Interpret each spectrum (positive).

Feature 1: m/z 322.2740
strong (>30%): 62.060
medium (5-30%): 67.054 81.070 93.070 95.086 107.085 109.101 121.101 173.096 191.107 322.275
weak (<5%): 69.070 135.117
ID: Fragment formulas: 173.096 C12H13O+, 95.086 C7H11+, 62.060 C2H8NO+. A weak lead: NAE 18:3, C20H35NO2, [M+H]+. Confidence 0.96. It comes off at 404 s.

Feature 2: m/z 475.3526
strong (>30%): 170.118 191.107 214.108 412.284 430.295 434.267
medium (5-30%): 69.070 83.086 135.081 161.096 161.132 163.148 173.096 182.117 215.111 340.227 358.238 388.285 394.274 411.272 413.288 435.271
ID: Formula candidates: C28H47N2O4+ (76% of fragment height). Precursor loses C2H7N to 430.295. By mass alone: 170.118 C9H16NO2+, 163.148 C12H19+, 161.132 C12H17+, 135.081 C9H11O+, 69.070 C5H9+. It comes off at 399 s.

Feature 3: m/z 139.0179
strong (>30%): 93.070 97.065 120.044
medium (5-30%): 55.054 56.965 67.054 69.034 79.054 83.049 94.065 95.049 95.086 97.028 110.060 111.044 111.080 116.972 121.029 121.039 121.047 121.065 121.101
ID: Likely calcium adduct ion: CaC4H7N2O+. A better scan would help confirm this. Confidence 0.77. It comes off at 403 s.

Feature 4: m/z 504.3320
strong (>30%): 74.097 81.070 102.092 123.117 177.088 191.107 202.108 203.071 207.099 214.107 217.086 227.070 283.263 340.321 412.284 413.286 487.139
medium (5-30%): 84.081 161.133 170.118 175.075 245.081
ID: Ion formula probably C29H46NO6+. Confidence 0.59. It comes off at 405 s.

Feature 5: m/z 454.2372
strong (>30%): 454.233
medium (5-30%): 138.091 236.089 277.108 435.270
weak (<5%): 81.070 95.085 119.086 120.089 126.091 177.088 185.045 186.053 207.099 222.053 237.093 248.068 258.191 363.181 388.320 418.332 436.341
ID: By mass alone: 138.091 C8H12NO+, 126.091 C7H12NO+, 119.086 C9H11+, 95.085 C7H11+, 81.070 C6H9+. It comes off at 404 s.

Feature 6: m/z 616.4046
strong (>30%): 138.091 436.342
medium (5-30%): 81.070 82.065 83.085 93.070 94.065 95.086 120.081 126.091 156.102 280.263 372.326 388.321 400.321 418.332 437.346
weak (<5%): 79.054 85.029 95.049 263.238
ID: Likely formula C32H57NO10 ([M+H]+, ion C32H58NO10+). Confidence 0.89. It comes off at 402 s.

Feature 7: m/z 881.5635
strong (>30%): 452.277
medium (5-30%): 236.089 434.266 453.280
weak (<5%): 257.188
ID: Tentatively Antibiotic PF 1052, CCC(C)C1C(=O)C(=C(O)C2C3C(C)CC(C)CC3C=CC2C2(C)OC2C)C(=O)N1C or a related isomer (C26H39NO4, [2M+Na]+). This ion alone may not settle the call. Confidence 0.63. It comes off at 398 s.

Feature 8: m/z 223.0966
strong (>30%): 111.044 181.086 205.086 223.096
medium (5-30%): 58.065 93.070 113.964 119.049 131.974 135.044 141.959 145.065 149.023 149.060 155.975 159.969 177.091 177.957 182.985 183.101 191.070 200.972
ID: Main product ions: 205.086 C12H13O3+, 181.086 C10H13O3+, 149.060 C9H9O2+, 111.044 C6H7O2+. Likely formula C12H14O4 ([M+H]+, ion C12H15O4+). Confidence 0.89. It comes off at 405 s.

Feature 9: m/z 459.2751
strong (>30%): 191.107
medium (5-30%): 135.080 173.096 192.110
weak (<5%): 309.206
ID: Fragment formulas: 191.107 C12H15O2+, 135.080 C9H11O+. [M+H]+ of C27H38O6, probably CCCCOCCOCC(O)COc1ccc(C(C)(C)c2ccc(OCC3CO3)cc2)cc1. Likely class: Benzene and substituted derivatives. Confidence 0.71. It comes off at 401 s.
Ranked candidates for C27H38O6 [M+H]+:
71% CCCCOCCOCC(O)COc1ccc(C(C)(C)c2ccc(OCC3CO3)cc2)cc1
29% none of these

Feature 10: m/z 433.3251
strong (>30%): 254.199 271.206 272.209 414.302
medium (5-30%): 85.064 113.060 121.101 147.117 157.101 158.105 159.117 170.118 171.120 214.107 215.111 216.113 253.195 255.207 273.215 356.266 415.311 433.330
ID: By mass alone: 159.117 C12H15+, 157.101 C12H13+, 147.117 C11H15+, 121.101 C9H13+, 113.060 C6H9O2+. It comes off at 400 s.

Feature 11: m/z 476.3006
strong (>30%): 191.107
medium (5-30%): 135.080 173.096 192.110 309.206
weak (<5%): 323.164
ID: [M+NH4]+ of C27H38O6, probably CCCCOCCOCC(O)COc1ccc(C(C)(C)c2ccc(OCC3CO3)cc2)cc1. Likely class: Benzene and substituted derivatives. Confidence 0.78. It comes off at 401 s.
Ranked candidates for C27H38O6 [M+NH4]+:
78% CCCCOCCOCC(O)COc1ccc(C(C)(C)c2ccc(OCC3CO3)cc2)cc1
22% none of these

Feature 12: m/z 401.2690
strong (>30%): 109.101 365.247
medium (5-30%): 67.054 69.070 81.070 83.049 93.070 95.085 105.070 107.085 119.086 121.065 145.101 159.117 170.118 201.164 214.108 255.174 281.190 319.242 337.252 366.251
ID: Main product ions: 365.247 C25H33O2+, 109.101 C8H13+. Likely formula C25H36O4 ([M+H]+, ion C25H37O4+). Confidence 0.77. It comes off at 402 s.
Ranked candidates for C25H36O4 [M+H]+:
25% Ophiobolin A, CC(C)=CC1CC(C)C2(CCC3(C)CC4C(C(=O)CC4(C)O)C(C=O)=CCC32)O1
75% none of these

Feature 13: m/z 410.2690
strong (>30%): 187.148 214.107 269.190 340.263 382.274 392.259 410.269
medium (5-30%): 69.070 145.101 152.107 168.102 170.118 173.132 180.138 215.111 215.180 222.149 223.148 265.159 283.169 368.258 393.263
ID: Precursor loses H2O to 392.259, CO to 382.274, C2H2O to 368.258. By mass alone: 173.132 C13H17+, 170.118 C9H16NO2+, 152.107 C9H14NO+, 145.101 C11H13+, 69.070 C5H9+. It comes off at 399 s.

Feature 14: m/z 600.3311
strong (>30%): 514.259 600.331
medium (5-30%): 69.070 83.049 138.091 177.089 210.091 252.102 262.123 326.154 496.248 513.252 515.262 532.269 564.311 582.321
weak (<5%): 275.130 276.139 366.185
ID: Formula candidates: C37H46NO6+ (83% of fragment height). Precursor loses H2O to 582.321. By mass alone: 138.091 C8H12NO+, 83.049 C5H7O+, 69.070 C5H9+. It comes off at 402 s.

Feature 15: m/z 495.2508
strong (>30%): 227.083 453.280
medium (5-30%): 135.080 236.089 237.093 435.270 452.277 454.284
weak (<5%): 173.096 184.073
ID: Composition C27H40ClO6+; not identified further. A better scan would help confirm this. Much of the strong signal is not assigned to this ion. It comes off at 398 s.

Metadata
Species: Alternaria
Instrument: Q Exactive
Method: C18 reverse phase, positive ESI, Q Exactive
Extract: ethyl acetate
Material: fungal culture extract
Time: 3 weeks
Dataset: Chemical and Genetic Fungal Diversity
